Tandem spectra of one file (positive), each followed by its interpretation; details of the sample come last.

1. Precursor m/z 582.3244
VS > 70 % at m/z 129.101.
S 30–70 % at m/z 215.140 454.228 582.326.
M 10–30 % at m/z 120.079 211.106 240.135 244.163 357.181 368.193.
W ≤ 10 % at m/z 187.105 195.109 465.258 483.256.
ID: C26H44N7O8+; most likely C26H43N7O8 as [M+H]+. No structure assigned. Retention time: 1.8 min.
Assigned peaks: m/z 195.109 C5H15N4O4+; m/z 215.140 C10H19N2O3+; m/z 240.135 C11H18N3O3+; m/z 357.181 C20H25N2O4+; m/z 368.193 C16H26N5O5+; m/z 454.228 C20H32N5O7+ (loss of C6H12N2O); m/z 483.256 C21H35N6O7+ (loss of C5H9NO); m/z 582.326 precursor
Chance of each structure for C26H43N7O8 [M+H]+: CC(C)C(NC(=O)C1CCCN1C(=O)C(CCCCN)NC(=O)C(CCC(N)=O)NC(=O)C1CCC(=O)N1)C(=O)O (in silico) 0.14; other 0.86

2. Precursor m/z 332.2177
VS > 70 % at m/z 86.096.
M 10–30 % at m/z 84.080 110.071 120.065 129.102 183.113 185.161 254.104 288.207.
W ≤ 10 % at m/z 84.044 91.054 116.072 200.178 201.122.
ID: Composition C15H30N3O5+; not identified further. This scan alone may not settle the call. Retention time: 1.8 min.
Assigned peaks: m/z 84.044 C4H6NO+; m/z 84.080 C5H10N+; m/z 86.096 C5H12N+; m/z 91.054 C7H7+; m/z 110.071 C5H8N3+; m/z 120.065 C4H10NO3+; m/z 129.102 C6H13N2O+; m/z 183.113 C9H15N2O2+ (loss of C6H15NO3); m/z 201.122 C9H17N2O3+ (loss of C6H13NO2)
Chance of each structure for C15H29N3O5 [M+H]+: Leu-Ser-Leu, CC(C)CC(N)C(=O)NC(CO)C(=O)NC(CC(C)C)C(=O)O 0.04; Ile-Ser-Ile, CCC(C)C(N)C(=O)NC(CO)C(=O)NC(C(=O)O)C(C)CC 0.03; Marimastat, CNC(=O)C(NC(=O)C(CC(C)C)C(O)C(=O)NO)C(C)(C)C 0.03; other 0.90

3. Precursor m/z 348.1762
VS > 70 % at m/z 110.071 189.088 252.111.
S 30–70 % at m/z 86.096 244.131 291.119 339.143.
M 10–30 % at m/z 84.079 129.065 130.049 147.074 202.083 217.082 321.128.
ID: Tentative composition C14H26N3O7+. This scan alone may not settle the call. Retention time: 1.8 min.
Assigned peaks: m/z 86.096 C5H12N+; m/z 110.071 C5H8N3+; m/z 130.049 C5H8NO3+; m/z 189.088 C7H13N2O4+ (loss of C7H13NO3); m/z 217.082 C8H13N2O5+ (loss of C6H13NO2); m/z 252.111 C12H16N2O4+•; m/z 291.119 C11H19N2O7+ (loss of C3H7N)

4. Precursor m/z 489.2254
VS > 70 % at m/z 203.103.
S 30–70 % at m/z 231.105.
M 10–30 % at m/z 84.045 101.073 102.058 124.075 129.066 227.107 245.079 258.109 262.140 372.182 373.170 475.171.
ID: Small ions: 129.066 C5H9N2O2+, 84.045 C4H6NO+. Commonly read as 84.045 (glutamate or glutamine fragment), though other structures fit. Formula: undetermined. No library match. Retention time: 1.8 min.

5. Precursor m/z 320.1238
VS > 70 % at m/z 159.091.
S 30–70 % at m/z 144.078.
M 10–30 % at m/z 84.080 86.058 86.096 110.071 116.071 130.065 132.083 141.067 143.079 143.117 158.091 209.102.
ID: Tentatively Tryptophyl-Aspartate, NC(Cc1c[nH]c2ccccc12)C(=O)NC(CC(=O)O)C(=O)O or a related isomer (C15H17N3O5, [M+H]+). Retention time: 1.6 min.
Assigned peaks: m/z 84.080 C5H10N+; m/z 86.096 C5H12N+; m/z 110.071 C5H8N3+; m/z 116.071 C5H10NO2+; m/z 130.065 C9H8N+ (loss of C6H10N2O5); m/z 159.091 C10H11N2+ (loss of C5H7NO5)
Chance of each structure for C15H17N3O5 [M+H]+: Tryptophyl-Aspartate, NC(Cc1c[nH]c2ccccc12)C(=O)NC(CC(=O)O)C(=O)O 0.62; NC(CC(=O)O)C(=O)OC(=O)C(N)Cc1c[nH]c2ccccc12 0.04; other 0.34

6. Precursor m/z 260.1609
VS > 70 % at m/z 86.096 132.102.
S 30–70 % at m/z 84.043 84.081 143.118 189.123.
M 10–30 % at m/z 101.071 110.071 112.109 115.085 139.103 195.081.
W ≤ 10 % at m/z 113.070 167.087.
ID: C11H22N3O4+; most likely C11H21N3O4 as [M+H]+. No structure assigned. Retention time: 1.9 min.
Assigned peaks: m/z 84.081 C5H10N+ (loss of C6H12N2O4); m/z 86.096 C5H12N+ (loss of C6H10N2O4); m/z 101.071 C4H9N2O+ (loss of C7H13NO3); m/z 110.071 C5H8N3+ (loss of C6H14O4); m/z 113.070 C5H9N2O+ (loss of C6H13NO3); m/z 132.102 C6H14NO2+ (loss of C5H8N2O2); m/z 143.118 C7H15N2O+ (loss of C4H7NO3); m/z 189.123 C8H17N2O3+ (loss of C3H5NO)
Chance of each structure for C11H21N3O4 [M+H]+: Gly-Ala-Ile, CCC(C)C(NC(=O)C(C)NC(=O)CN)C(=O)O 0.15; Ala-Gly-Ile, CCC(C)C(NC(=O)CNC(=O)C(C)N)C(=O)O 0.05; other 0.80

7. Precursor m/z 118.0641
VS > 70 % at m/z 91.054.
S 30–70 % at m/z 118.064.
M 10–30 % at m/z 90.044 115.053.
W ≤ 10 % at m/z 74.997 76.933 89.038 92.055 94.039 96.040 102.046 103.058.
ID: Losses from the precursor: HCN to 91.054. Small ions: 91.054 C7H7+. Commonly read as 91.054 (benzyl or tropylium), though other structures fit. Formula: undetermined. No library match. Retention time: 1.9 min.

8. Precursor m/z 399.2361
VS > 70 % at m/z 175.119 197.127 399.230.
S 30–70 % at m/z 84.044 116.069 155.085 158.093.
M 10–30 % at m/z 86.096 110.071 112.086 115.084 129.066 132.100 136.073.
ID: Small ions: 155.085 C12H11+, 129.066 C5H9N2O2+, 112.086 C5H10N3+, 110.071 C5H8N3+, 86.096 C5H12N+, 84.044 C4H6NO+. Commonly read as 110.071 (histidine immonium), 86.096 (leucine or isoleucine immonium), 84.044 (glutamate or glutamine fragment), though other structures fit. Formula: undetermined. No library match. Retention time: 1.9 min.

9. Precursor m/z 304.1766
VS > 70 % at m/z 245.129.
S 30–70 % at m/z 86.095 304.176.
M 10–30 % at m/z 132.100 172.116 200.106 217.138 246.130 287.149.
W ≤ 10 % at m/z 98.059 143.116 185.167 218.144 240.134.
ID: [M+H]+ of C15H21N5O2; probably N=C(N)NCCCC1NC(=O)C(Cc2ccccc2)NC1=O or a near isomer. Class: Carboxylic acids and derivatives. Retention time: 1.8 min.
Assigned peaks: m/z 98.059 C5H8NO+; m/z 200.106 C13H14NO+ (loss of C2H8N4O); m/z 245.129 C14H17N2O2+ (loss of CH5N3); m/z 287.149 C15H19N4O2+ (loss of NH3); m/z 304.176 precursor
Chance of each structure for C15H21N5O2 [M+H]+: N=C(N)NCCCC1NC(=O)C(Cc2ccccc2)NC1=O 0.72; other 0.28

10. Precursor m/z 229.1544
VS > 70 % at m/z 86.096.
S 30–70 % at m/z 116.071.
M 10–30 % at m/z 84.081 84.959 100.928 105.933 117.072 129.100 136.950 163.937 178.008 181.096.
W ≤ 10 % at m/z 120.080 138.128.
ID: C11H21N2O3+; most likely C11H20N2O3 as [M+H]+. No structure assigned. Retention time: 1.7 min.
Assigned peaks: m/z 84.081 C5H10N+ (loss of C6H11NO3); m/z 86.096 C5H12N+ (loss of C6H9NO3); m/z 116.071 C5H10NO2+ (loss of C6H11NO); m/z 120.080 C8H10N+ (loss of C3H11NO3); m/z 138.128 C9H16N+ (loss of C2H5NO3); m/z 181.096 C9H13N2O2+ (loss of C2H8O)

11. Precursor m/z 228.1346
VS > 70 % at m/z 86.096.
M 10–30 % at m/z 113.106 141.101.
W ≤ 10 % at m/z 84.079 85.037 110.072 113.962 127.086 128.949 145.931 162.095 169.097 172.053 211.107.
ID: C10H18N3O3+; most likely C10H17N3O3 as [M+H]+. No structure assigned. This scan alone may not settle the call. Retention time: 1.6 min.
Assigned peaks: m/z 86.096 C5H12N+ (loss of C5H6N2O3); m/z 110.072 C5H8N3+ (loss of C5H10O3); m/z 141.101 C7H13N2O+ (loss of C3H5NO2); m/z 211.107 C10H15N2O3+ (loss of NH3)
Chance of each structure for C10H17N3O3 [M+H]+: CC(C)CC1NC(=O)C(CC(N)=O)NC1=O 0.12; Cordycedipeptide A, CCC(C)C1NC(=O)C(CC(N)=O)NC1=O 0.12; other 0.76

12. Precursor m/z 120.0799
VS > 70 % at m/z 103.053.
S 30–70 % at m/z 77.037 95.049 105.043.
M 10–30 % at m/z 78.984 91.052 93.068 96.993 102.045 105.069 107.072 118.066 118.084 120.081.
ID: Losses from the precursor: NH3 to 103.053, HCN to 93.068. Small ions: 118.066 C8H8N+. Formula: undetermined. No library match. Retention time: 1.8 min.

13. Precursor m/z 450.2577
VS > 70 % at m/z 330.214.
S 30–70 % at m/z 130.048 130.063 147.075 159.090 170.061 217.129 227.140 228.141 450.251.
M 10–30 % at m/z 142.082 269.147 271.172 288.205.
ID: Losses from the precursor: C6H10O5 to 288.205. Formula: undetermined. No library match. Retention time: 1.7 min.

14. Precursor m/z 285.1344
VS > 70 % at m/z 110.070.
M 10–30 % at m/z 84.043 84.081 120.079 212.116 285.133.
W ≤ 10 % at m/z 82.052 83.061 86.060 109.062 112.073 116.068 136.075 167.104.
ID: C15H17N4O2+; most likely C15H16N4O2 as [M+H]+. No structure assigned. This scan alone may not settle the call. Retention time: 1.8 min.
Assigned peaks: m/z 83.061 C4H7N2+; m/z 84.081 C5H10N+; m/z 86.060 C4H8NO+ (loss of C11H9N3O); m/z 110.070 C5H8N3+ (loss of C10H9NO2); m/z 285.133 precursor
Chance of each structure for C15H16N4O2 [M+H]+: CYCLO(-HIS-PHE), O=C1NC(Cc2cnc[nH]2)C(=O)NC1Cc1ccccc1 0.25; other 0.75

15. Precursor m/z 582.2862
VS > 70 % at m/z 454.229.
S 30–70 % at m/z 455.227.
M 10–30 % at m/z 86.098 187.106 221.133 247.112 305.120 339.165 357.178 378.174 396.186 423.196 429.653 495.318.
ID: Tentative composition C25H40N7O9+. This scan alone may not settle the call. Retention time: 1.6 min.
Assigned peaks: m/z 221.133 C17H17+; m/z 247.112 C18H15O+; m/z 305.120 C9H17N6O6+; m/z 357.178 C15H25N4O6+; m/z 454.229 C20H32N5O7+ (loss of C5H8N2O2)

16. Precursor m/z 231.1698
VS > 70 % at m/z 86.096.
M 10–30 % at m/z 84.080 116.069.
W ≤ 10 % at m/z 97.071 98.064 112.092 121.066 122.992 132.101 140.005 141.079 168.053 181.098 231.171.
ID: C11H23N2O3+; most likely C11H22N2O3 as [M+H]+. No structure assigned. Retention time: 1.8 min.
Assigned peaks: m/z 84.080 C5H10N+ (loss of C6H13NO3); m/z 86.096 C5H12N+ (loss of C6H11NO3); m/z 132.101 C6H14NO2+ (loss of C5H9NO); m/z 231.171 precursor

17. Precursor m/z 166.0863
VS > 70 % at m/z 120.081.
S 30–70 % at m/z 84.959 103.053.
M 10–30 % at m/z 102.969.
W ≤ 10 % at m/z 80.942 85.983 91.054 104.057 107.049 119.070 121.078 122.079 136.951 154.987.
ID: Tentatively Phenylalanine, NC(Cc1ccccc1)C(=O)O (C9H11NO2, [M+H]+). Retention time: 1.8 min.
Assigned peaks: m/z 91.054 C7H7+ (loss of C2H5NO2); m/z 103.053 C8H7+ (loss of CH5NO2); m/z 107.049 C7H7O+ (loss of C2H5NO); m/z 120.081 C8H10N+ (loss of CH2O2)
Chance of each structure for C9H11NO2 [M+H]+: Phenylalanine, NC(Cc1ccccc1)C(=O)O 0.57; other 0.43

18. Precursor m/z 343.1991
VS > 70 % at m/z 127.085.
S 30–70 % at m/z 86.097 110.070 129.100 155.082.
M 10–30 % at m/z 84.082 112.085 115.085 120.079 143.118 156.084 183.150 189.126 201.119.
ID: Tentative composition C15H27N4O5+. This scan alone may not settle the call. Retention time: 1.9 min.

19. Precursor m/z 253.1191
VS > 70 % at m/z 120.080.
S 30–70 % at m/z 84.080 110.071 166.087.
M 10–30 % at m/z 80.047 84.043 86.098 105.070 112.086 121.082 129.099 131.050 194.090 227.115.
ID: Tentative composition C12H17N2O4+. Retention time: 1.6 min.

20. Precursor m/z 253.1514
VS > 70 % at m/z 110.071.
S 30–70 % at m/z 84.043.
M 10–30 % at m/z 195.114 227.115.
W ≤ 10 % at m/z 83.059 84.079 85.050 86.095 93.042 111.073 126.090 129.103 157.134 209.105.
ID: C11H22N2NaO3+; most likely C11H22N2O3 as [M+Na]+. No structure assigned. Another ion of the same compound would help confirm this. Retention time: 1.5 min.
Assigned peaks: m/z 83.059 C2H8N2Na+ (loss of C9H14O3); m/z 93.042 C3H6N2Na+ (loss of C8H16O3); m/z 126.090 C5H13NNaO+ (loss of C6H9NO2); m/z 129.103 C6H13N2O+ (loss of C5H9NaO2); m/z 157.134 C8H17N2O+ (loss of C3H5NaO2)

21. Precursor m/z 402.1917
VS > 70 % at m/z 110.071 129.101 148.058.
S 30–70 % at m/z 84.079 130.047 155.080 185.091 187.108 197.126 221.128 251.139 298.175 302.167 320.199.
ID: Small ions: 110.071 C5H8N3+. Commonly read as 110.071 (histidine immonium), though other structures fit. Formula: undetermined. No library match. Retention time: 1.6 min.

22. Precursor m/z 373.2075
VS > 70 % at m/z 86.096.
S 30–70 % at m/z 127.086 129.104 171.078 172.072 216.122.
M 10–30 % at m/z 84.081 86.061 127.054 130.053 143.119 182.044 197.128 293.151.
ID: Tentative composition C16H29N4O6+. This scan alone may not settle the call. Retention time: 1.6 min.
Assigned peaks: m/z 84.081 C5H10N+; m/z 86.096 C5H12N+; m/z 127.054 C10H7+; m/z 127.086 C6H11N2O+; m/z 130.053 C8H6N2+•; m/z 143.119 C7H15N2O+; m/z 172.072 C6H10N3O3+; m/z 182.044 C8H8NO4+ (loss of C8H21N3O2); m/z 197.128 C10H17N2O2+ (loss of C6H12N2O4); m/z 293.151 C15H21N2O4+ (loss of CH8N2O2)

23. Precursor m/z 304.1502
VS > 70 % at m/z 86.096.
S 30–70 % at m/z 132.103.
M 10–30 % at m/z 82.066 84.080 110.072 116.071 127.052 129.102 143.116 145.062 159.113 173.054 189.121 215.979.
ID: Tentative composition C12H22N3O6+. Retention time: 1.8 min.
Assigned peaks: m/z 84.080 C5H10N+; m/z 86.096 C5H12N+; m/z 110.072 C5H8N3+ (loss of C7H14O6); m/z 116.071 C5H10NO2+ (loss of C7H12N2O4); m/z 129.102 C6H13N2O+ (loss of C6H9NO5); m/z 159.113 C7H15N2O2+ (loss of C5H7NO4)
Chance of each structure for C12H21N3O6 [M+H]+: Asp-Gly-Leu, CC(C)CC(NC(=O)CNC(=O)C(N)CC(=O)O)C(=O)O 0.14; Asp-Gly-Ile, CCC(C)C(NC(=O)CNC(=O)C(N)CC(=O)O)C(=O)O 0.06; Gly-Asp-Leu, CC(C)CC(NC(=O)C(CC(=O)O)NC(=O)CN)C(=O)O 0.06; Leu-Gly-Asp, CC(C)CC(N)C(=O)NCC(=O)NC(CC(=O)O)C(=O)O 0.04; other 0.70

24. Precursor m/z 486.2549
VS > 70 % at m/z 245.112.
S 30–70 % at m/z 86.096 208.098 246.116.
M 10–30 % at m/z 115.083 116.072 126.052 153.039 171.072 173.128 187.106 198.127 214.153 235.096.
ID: Tentative composition C21H36N5O8+. This scan alone may not settle the call. Retention time: 1.6 min.
Assigned peaks: m/z 86.096 C5H12N+; m/z 116.072 C5H10NO2+; m/z 153.039 C4H9O6+; m/z 173.128 C8H17N2O2+; m/z 198.127 C14H16N+; m/z 208.098 C11H14NO3+; m/z 235.096 C13H15O4+; m/z 245.112 C10H17N2O5+; m/z 246.116 C17H14N2+•

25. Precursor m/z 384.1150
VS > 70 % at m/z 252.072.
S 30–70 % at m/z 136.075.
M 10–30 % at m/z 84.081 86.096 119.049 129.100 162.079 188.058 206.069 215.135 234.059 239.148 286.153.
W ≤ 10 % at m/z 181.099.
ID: [M+H]+ of C14H17N5O8, probably S-N6-succinyladenosine, O=C(O)CC(Nc1ncnc2c1ncn2C1OC(CO)C(O)C1O)C(=O)O. Retention time: 1.7 min.
Assigned peaks: m/z 84.081 C5H10N+; m/z 86.096 C5H12N+; m/z 119.049 C8H7O+; m/z 136.075 C8H10NO+; m/z 162.079 C9H10N2O+•; m/z 188.058 C10H8N2O2+•; m/z 206.069 C10H10N2O3+•; m/z 234.059 C6H10N4O6+•; m/z 252.072 C9H10N5O4+ from *n1cnc2c(NC(CC(=O)O)C(=O)O)ncnc21
Chance of each structure for C14H17N5O8 [M+H]+: S-N6-succinyladenosine, O=C(O)CC(Nc1ncnc2c1ncn2C1OC(CO)C(O)C1O)C(=O)O 0.87; other 0.13

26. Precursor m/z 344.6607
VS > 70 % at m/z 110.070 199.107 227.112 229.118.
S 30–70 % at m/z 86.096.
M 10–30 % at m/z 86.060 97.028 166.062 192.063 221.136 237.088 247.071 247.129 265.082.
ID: Small ions: 86.096 C5H12N+, 86.060 C4H8NO+. Commonly read as 86.096 (leucine or isoleucine immonium), though other structures fit. Formula: undetermined. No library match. Retention time: 1.7 min.

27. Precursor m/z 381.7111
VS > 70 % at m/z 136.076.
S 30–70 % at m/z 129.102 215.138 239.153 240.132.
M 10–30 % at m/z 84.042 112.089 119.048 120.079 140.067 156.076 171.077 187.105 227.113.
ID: Small ions: 156.076 C6H10N3O2+, 136.076 C8H10NO+. Commonly read as 136.076 (tyrosine immonium), though other structures fit. Formula: undetermined. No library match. Retention time: 1.6 min.

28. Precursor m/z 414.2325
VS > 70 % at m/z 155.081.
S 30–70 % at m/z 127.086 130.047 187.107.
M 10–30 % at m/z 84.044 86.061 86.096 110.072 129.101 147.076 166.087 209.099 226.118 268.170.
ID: Tentative composition C18H32N5O6+. This scan alone may not settle the call. Retention time: 1.7 min.
Assigned peaks: m/z 84.044 C4H6NO+; m/z 86.061 C4H8NO+; m/z 86.096 C5H12N+; m/z 110.072 C5H8N3+; m/z 127.086 C6H11N2O+; m/z 147.076 C5H11N2O3+; m/z 155.081 C7H11N2O2+; m/z 166.087 C9H12NO2+; m/z 187.107 C8H15N2O3+; m/z 226.118 C10H16N3O3+ (loss of C8H16N2O3); m/z 268.170 C16H20N4+•
Chance of each structure for C18H31N5O6 [M+H]+: CC(C)CC(NC(=O)CNC(=O)C1CCCN1)C(=O)NC(CCC(N)=O)C(=O)O 0.15; other 0.85

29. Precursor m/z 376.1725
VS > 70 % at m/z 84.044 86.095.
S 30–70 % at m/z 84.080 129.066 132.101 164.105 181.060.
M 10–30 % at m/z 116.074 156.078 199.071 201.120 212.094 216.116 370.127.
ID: C15H26N3O8+; most likely C15H25N3O8 as [M+H]+. No structure assigned. This scan alone may not settle the call. Retention time: 1.8 min.
Assigned peaks: m/z 84.044 C4H6NO+; m/z 84.080 C5H10N+; m/z 129.066 C5H9N2O2+; m/z 132.101 C6H14NO2+; m/z 181.060 C8H9N2O3+ (loss of C7H17NO5); m/z 199.071 C8H11N2O4+ (loss of C7H15NO4); m/z 212.094 C13H12N2O+•
Chance of each structure for C15H25N3O8 [M+H]+: Glu-Asp-Leu, CC(C)CC(NC(=O)C(CC(=O)O)NC(=O)C(N)CCC(=O)O)C(=O)O 0.18; Glu-Asp-Ile, CCC(C)C(NC(=O)C(CC(=O)O)NC(=O)C(N)CCC(=O)O)C(=O)O 0.08; Asp-Glu-Leu, CC(C)CC(NC(=O)C(CCC(=O)O)NC(=O)C(N)CC(=O)O)C(=O)O 0.07; Asp-Glu-Ile, CCC(C)C(NC(=O)C(CCC(=O)O)NC(=O)C(N)CC(=O)O)C(=O)O 0.05; Asp-Ile-Glu, CCC(C)C(NC(=O)C(N)CC(=O)O)C(=O)NC(CCC(=O)O)C(=O)O 0.04; other 0.58

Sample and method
Sample origin: Peptostreptococcus anaerobius
Acquired on: maXis
Study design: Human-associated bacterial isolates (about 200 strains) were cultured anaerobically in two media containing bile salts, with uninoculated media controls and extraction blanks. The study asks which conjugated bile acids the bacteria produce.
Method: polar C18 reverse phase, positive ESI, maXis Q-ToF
Time: 72 h anaerobic incubation
Extract: methanol
Material: bacterial culture
Medium: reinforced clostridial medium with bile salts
Strain: Peptostreptococcus sp. CC14N
Title: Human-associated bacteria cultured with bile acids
